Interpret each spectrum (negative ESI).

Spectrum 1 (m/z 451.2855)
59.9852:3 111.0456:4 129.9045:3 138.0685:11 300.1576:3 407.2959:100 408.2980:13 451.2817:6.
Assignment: Likely formula C29H40O4 ([M-H]-, ion C29H39O4-). Energy setting: 27.5.
Candidates for C29H40O4 [M-H]-, with the chance of each: dihydrocelastrol, Cc1c(O)c(O)cc2c1CC=C1C2(C)CCC2(C)C3CC(C)(C(=O)O)CCC3(C)CCC12C: 35%; C=C(CCC(C)C1CC=C2C3=C(C(=O)CC21C)C1(C)CCC(=O)C(C)C1CC3)C(C)C(=O)O: 6%; none of these: 59%
Peak assignments: 451.2817: C29H39O4- (precursor); 407.2959: C28H39O2- (loss of CO2); 138.0685: C8H10O2-•; 111.0456: C6H7O2-

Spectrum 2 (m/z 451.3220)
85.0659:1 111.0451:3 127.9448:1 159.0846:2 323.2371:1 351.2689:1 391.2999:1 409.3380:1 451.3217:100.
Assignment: Ion formula C30H43O3-; adduct and structure open. Energy setting: 27.5.

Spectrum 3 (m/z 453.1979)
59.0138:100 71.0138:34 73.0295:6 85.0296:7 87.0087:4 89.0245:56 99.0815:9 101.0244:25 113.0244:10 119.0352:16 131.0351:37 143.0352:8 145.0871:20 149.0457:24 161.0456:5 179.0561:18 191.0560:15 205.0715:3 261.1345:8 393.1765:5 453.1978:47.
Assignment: Tentatively 3-Hexenylvicianoside, CCC=CCCOC1OC(COC2OCC(O)C(O)C2O)C(O)C(O)C1O or a related isomer (C17H30O10, [M+CH3COO]-). Class: Fatty Acyls. Energy setting: 27.5.
Peak assignments: 453.1978: C19H33O12- (precursor); 393.1765: C17H29O10- (loss of C2H4O2); 261.1345: C12H21O6-; 191.0560: C7H11O6-; 179.0561: C6H11O6-; 161.0456: C6H9O5-; 149.0457: C5H9O5-; 145.0871: C7H13O3-; 143.0352: C6H7O4-; 131.0351: C5H7O4-; 119.0352: C4H7O4-; 113.0244: C5H5O3-; 101.0244: C4H5O3-; 99.0815: C6H11O-; 89.0245: C3H5O3-; 87.0087: C3H3O3-; 85.0296: C4H5O2-; 73.0295: C3H5O2-; 71.0138: C3H3O2-; 59.0138: C2H3O2-

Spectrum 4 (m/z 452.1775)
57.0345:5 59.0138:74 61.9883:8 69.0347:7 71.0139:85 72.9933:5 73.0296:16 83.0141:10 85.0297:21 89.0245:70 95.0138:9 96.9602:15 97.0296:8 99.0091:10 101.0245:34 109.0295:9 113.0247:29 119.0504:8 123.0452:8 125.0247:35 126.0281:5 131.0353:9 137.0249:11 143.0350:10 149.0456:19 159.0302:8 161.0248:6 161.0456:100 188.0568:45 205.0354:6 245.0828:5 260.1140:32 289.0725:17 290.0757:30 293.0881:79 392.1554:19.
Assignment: Likely CC(C)C(C#N)OC1OC(COC2OCC(O)(CO)C2O)C(O)C(O)C1O or a close isomer (C16H27NO10, [M+CH3COO]-). Class: Organooxygen compounds. Energy setting: 27.5.
Candidates for C16H27NO10 [M+CH3COO]-, with the chance of each: CC(C)C(C#N)OC1OC(COC2OCC(O)(CO)C2O)C(O)C(O)C1O: 15%; CCC(C)(C#N)OC1OC(COC2OCC(O)(CO)C2O)C(O)C(O)C1O: 3%; none of these: 82%
Peak assignments: 293.0881: C11H17O9-; 289.0725: C15H13O6-; 260.1140: C11H18NO6-; 245.0828: C14H13O4-; 205.0354: C7H9O7-; 188.0568: C7H10NO5-; 161.0456: C6H9O5-; 161.0248: C9H5O3-; 159.0302: C6H7O5-; 149.0456: C5H9O5-; 143.0350: C6H7O4-; 137.0249: C7H5O3-; 131.0353: C5H7O4-; 125.0247: C6H5O3-; 123.0452: C7H7O2-; 119.0504: C8H7O-; 113.0247: C5H5O3-; 109.0295: C6H5O2-; 101.0245: C4H5O3-; 99.0091: C4H3O3-; 97.0296: C5H5O2-; 95.0138: C5H3O2-; 89.0245: C3H5O3-; 85.0297: C4H5O2-; 83.0141: C4H3O2-; 73.0296: C3H5O2-; 72.9933: C2HO3-; 71.0139: C3H3O2-; 69.0347: C4H5O-; 59.0138: C2H3O2-; 57.0345: C3H5O-

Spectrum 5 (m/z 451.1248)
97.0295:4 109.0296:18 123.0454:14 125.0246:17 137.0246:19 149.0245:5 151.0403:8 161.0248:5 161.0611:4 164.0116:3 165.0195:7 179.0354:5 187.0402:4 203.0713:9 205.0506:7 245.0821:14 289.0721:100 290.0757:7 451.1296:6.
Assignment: Tentatively Catechin 7-O-glucopyranoside, OCC1OC(Oc2cc(O)c3c(c2)OC(c2ccc(O)c(O)c2)C(O)C3)C(O)C(O)C1O or a related isomer (C21H24O11, [M-H]-). Class: Flavonoids. Energy setting: 27.5.
Candidates for C21H24O11 [M-H]-, with the chance of each: Catechin 7-O-glucopyranoside, OCC1OC(Oc2cc(O)c3c(c2)OC(c2ccc(O)c(O)c2)C(O)C3)C(O)C(O)C1O: 38%; Catechin-5-O-glucoside, OCC1OC(Oc2cc(O)cc3c2CC(O)C(c2ccc(O)c(O)c2)O3)C(O)C(O)C1O: 14%; none of these: 48%
Peak assignments: 451.1296: C21H23O11- (precursor); 289.0721: C15H13O6-; 245.0821: C14H13O4-; 205.0506: C11H9O4-; 203.0713: C12H11O3-; 179.0354: C9H7O4-; 165.0195: C8H5O4-; 161.0248: C9H5O3-; 151.0403: C8H7O3-; 149.0245: C8H5O3-; 137.0246: C7H5O3-; 125.0246: C6H5O3-; 123.0454: C7H7O2-; 109.0296: C6H5O2-; 97.0295: C5H5O2-

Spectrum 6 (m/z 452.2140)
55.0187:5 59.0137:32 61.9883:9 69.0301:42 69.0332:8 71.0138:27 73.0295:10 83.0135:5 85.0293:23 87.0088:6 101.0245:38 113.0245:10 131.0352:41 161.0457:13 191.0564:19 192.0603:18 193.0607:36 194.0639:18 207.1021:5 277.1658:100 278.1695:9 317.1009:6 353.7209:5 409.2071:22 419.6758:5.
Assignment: Best ion formula, uncertain: C19H34NO11-. Energy setting: 27.5.
Peak assignments: 277.1658: C13H25O6-; 207.1021: C12H15O3-; 191.0564: C7H11O6-; 161.0457: C6H9O5-; 131.0352: C5H7O4-; 113.0245: C5H5O3-; 101.0245: C4H5O3-; 87.0088: C3H3O3-; 85.0293: C4H5O2-; 83.0135: C4H3O2-; 73.0295: C3H5O2-; 71.0138: C3H3O2-; 59.0137: C2H3O2-; 55.0187: C3H3O-

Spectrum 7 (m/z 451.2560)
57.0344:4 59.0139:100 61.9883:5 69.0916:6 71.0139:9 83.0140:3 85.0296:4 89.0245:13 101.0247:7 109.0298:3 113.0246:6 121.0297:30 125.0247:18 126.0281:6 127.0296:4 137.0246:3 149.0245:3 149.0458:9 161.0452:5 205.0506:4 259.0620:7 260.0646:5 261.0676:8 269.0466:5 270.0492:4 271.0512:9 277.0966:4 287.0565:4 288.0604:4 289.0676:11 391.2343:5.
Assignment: Tentative formulas, best first: C22H35N4O6- (score 0.10, explains 64%). Small ions: 149.0458 C5H9O5-, 125.0247 C6H5O3-, 113.0246 C5H5O3-, 101.0247 C4H5O3-, 89.0245 C3H5O3-, 71.0139 C3H3O2-, 59.0139 C2H3O2-. Energy setting: 27.5.

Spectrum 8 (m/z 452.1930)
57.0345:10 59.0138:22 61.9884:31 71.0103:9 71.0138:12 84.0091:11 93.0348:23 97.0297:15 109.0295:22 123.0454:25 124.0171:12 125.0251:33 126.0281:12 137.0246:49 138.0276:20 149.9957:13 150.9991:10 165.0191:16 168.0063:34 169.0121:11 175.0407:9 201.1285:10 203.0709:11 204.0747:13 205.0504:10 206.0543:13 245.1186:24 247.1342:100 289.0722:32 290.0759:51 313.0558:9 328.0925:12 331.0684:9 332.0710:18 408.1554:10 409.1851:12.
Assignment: Small ions: 165.0191 C8H5O4-, 125.0251 C6H5O3-, 123.0454 C7H7O2-, 109.0295 C6H5O2-, 97.0297 C5H5O2-, 93.0348 C6H5O-, 84.0091 C3H2NO2-, 71.0138 C3H3O2-, 59.0138 C2H3O2-, 57.0345 C3H5O-. Energy setting: 27.5.

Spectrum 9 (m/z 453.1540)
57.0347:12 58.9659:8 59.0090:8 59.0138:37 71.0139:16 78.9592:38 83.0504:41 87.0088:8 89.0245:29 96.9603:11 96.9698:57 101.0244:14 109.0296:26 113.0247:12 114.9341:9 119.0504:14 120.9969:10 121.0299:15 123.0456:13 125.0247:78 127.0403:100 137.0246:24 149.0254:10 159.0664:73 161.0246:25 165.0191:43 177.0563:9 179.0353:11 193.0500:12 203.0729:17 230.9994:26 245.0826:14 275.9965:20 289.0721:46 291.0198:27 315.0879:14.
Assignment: Small ions: 165.0191 C8H5O4-, 159.0664 C7H11O4-, 127.0403 C6H7O3-, 125.0247 C6H5O3-, 123.0456 C7H7O2-, 113.0247 C5H5O3-, 109.0296 C6H5O2-, 101.0244 C4H5O3-, 89.0245 C3H5O3-, 87.0088 C3H3O3-, 83.0504 C5H7O-, 71.0139 C3H3O2-, 59.0138 C2H3O2-, 57.0347 C3H5O-. Energy setting: 27.5.

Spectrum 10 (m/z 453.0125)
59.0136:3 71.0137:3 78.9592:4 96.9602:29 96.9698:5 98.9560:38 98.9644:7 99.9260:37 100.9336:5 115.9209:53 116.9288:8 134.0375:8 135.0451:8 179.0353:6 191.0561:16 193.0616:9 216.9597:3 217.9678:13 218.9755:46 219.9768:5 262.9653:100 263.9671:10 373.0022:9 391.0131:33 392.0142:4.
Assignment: Reads as inorganic or metal-containing ion. Energy setting: 27.5.

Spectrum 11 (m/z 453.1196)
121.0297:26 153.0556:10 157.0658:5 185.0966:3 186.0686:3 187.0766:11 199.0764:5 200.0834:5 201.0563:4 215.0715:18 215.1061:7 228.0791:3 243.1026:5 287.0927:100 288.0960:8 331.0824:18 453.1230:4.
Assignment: Small ions: 157.0658 C11H9O-, 153.0556 C8H9O3-. Energy setting: 27.5.

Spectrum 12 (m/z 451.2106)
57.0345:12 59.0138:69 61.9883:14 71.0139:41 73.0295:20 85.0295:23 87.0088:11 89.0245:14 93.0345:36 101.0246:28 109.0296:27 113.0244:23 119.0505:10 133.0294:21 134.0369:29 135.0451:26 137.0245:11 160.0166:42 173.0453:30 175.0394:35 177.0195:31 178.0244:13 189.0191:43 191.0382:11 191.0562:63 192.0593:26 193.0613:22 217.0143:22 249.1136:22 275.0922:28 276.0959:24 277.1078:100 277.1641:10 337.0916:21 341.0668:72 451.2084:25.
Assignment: Small ions: 113.0244 C5H5O3-, 109.0296 C6H5O2-, 101.0246 C4H5O3-, 93.0345 C6H5O-, 89.0245 C3H5O3-, 87.0088 C3H3O3-, 85.0295 C4H5O2-, 73.0295 C3H5O2-, 71.0139 C3H3O2-, 59.0138 C2H3O2-, 57.0345 C3H5O-. Energy setting: 27.5.

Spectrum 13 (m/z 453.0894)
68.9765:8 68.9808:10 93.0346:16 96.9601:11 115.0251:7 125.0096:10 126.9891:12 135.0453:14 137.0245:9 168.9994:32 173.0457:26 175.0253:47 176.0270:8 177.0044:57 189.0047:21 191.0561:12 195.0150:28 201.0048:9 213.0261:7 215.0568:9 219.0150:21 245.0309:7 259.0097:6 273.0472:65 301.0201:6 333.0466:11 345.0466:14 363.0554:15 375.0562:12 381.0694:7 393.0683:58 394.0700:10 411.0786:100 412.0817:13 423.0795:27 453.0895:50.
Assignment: Tentative formulas, best first: C16H21O15- (score 0.77, explains 89%). If C16H21O15-: fragment formulas: 423.0795 C15H19O14-, 411.0786 C14H19O14-, 393.0683 C14H17O13-, 381.0694 C13H17O13-, 345.0466 C13H13O11-, 333.0466 C12H13O11-, 301.0201 C11H9O10-, 273.0472 C7H13O11-, 259.0097 C9H7O9-, 245.0309 C9H9O8-, 219.0150 C7H7O8-, 215.0568 C9H11O6-, 213.0261 C5H9O9-, 201.0048 C7H5O7-, 195.0150 C5H7O8-, 191.0561 C7H11O6-, 189.0047 C6H5O7-, 177.0044 C5H5O7-, 175.0253 C6H7O6-, 173.0457 C7H9O5-, 168.9994 C3H5O8-, 137.0245 C7H5O3-, 135.0453 C8H7O2-, 126.9891 CH3O7-, 125.0096 C2H5O6-, 93.0346 C6H5O-. Losses from the precursor: CH2O to 423.0795, C2H2O to 411.0786, C2H4O2 to 393.0683. Energy setting: 27.5.

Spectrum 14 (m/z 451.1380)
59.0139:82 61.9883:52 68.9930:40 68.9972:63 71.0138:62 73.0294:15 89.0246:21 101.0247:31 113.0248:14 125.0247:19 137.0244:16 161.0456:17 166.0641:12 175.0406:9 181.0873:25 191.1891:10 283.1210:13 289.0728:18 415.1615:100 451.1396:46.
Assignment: Best ion formula, uncertain: C19H28ClO10-. Energy setting: 27.5.
Peak assignments: 451.1396: C19H28ClO10- (precursor); 415.1615: C19H27O10- (loss of HCl); 181.0873: C10H13O3-; 175.0406: C10H7O3-; 166.0641: C9H10O3-•; 161.0456: C6H9O5-; 137.0244: C7H5O3-; 125.0247: C6H5O3-; 113.0248: C5H5O3-; 101.0247: C4H5O3-; 89.0246: C3H5O3-; 73.0294: C3H5O2-; 71.0138: C3H3O2-; 59.0139: C2H3O2-

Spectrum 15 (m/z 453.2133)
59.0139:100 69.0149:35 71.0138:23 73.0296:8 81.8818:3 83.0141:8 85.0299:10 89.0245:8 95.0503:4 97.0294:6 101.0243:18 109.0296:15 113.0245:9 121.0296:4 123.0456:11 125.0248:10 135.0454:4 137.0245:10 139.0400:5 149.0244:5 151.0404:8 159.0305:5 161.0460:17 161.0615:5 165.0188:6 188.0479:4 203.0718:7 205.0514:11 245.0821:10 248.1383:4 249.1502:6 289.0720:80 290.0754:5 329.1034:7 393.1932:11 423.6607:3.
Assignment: Best ion formula, uncertain: C23H33O9-. Energy setting: 27.5.
Peak assignments: 393.1932: C21H29O7- (loss of C2H4O2); 249.1502: C15H21O3-; 245.0821: C14H13O4-; 205.0514: C11H9O4-; 203.0718: C12H11O3-; 165.0188: C8H5O4-; 161.0615: C10H9O2-; 161.0460: C6H9O5-; 159.0305: C6H7O5-; 151.0404: C8H7O3-; 149.0244: C8H5O3-; 139.0400: C7H7O3-; 137.0245: C7H5O3-; 135.0454: C8H7O2-; 125.0248: C6H5O3-; 123.0456: C7H7O2-; 121.0296: C7H5O2-; 113.0245: C5H5O3-; 109.0296: C6H5O2-; 101.0243: C4H5O3-; 97.0294: C5H5O2-; 89.0245: C3H5O3-; 85.0299: C4H5O2-; 83.0141: C4H3O2-; 73.0296: C3H5O2-; 71.0138: C3H3O2-; 59.0139: C2H3O2-

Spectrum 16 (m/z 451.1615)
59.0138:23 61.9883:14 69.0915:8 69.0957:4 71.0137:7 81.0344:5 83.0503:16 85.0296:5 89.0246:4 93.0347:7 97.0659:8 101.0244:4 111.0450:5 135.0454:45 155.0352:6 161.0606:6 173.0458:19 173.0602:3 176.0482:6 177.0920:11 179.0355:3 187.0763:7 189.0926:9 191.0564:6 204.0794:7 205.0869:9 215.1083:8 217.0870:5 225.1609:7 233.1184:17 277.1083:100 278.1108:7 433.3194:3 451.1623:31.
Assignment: Best ion formula, uncertain: C22H27O10-. Energy setting: 27.5.
Peak assignments: 451.1623: C22H27O10- (precursor); 277.1083: C15H17O5-; 233.1184: C14H17O3-; 217.0870: C13H13O3-; 215.1083: C14H15O2-; 205.0869: C12H13O3-; 191.0564: C7H11O6-; 189.0926: C12H13O2-; 187.0763: C12H11O2-; 177.0920: C11H13O2-; 173.0458: C7H9O5-; 161.0606: C10H9O2-; 155.0352: C7H7O4-; 135.0454: C8H7O2-; 111.0450: C6H7O2-; 97.0659: C6H9O-; 93.0347: C6H5O-; 89.0246: C3H5O3-; 85.0296: C4H5O2-; 83.0503: C5H7O-; 81.0344: C5H5O-; 71.0137: C3H3O2-; 59.0138: C2H3O2-

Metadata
Species named by the depositors: Schisandra chinensis
Acquired on: Q Exactive
Dataset: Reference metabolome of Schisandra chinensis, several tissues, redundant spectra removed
